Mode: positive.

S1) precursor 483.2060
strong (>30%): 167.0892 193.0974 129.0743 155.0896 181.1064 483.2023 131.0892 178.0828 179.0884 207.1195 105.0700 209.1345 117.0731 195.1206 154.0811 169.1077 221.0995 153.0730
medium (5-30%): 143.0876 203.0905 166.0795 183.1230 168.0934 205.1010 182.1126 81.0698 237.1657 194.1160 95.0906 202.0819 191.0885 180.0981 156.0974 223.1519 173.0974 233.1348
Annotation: Low-mass fragments fit 105.0700 C8H9+, 81.0698 C6H9+. No formula scored well. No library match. Elutes at 2.5 min.

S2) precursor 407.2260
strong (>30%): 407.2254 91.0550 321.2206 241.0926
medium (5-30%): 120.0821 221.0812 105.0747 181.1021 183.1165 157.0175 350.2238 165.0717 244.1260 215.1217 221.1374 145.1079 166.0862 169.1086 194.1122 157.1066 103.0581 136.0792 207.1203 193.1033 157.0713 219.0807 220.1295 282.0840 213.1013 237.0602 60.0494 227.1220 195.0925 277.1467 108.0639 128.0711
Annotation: Low-mass fragments fit 165.0717 C13H9+, 120.0821 C8H10N+, 91.0550 C7H7+. Often a marker: 120.0821 (phenylalanine immonium), 91.0550 (benzyl or tropylium); isomers are possible. No formula scored well. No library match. Elutes at 2.5 min.

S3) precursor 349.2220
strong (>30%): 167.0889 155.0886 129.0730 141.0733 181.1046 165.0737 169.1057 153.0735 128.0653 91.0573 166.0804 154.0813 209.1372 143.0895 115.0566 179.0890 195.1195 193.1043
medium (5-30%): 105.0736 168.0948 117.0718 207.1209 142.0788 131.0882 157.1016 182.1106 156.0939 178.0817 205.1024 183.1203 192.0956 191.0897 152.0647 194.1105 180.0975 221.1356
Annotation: Low-mass fragments fit 157.1016 C12H13+. No formula scored well. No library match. Elutes at 2.5 min.

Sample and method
Organism: Bacillus velezensis
Mass spectrometer: Xevo G2 Q-Tof
Study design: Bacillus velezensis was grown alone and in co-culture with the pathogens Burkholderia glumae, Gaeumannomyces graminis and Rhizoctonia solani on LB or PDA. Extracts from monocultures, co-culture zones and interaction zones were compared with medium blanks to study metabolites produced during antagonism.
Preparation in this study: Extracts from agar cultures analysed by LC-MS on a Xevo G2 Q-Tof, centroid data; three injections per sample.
Sample metadata: treatment: monoculture (no co-culture partner); medium: LB
Dataset: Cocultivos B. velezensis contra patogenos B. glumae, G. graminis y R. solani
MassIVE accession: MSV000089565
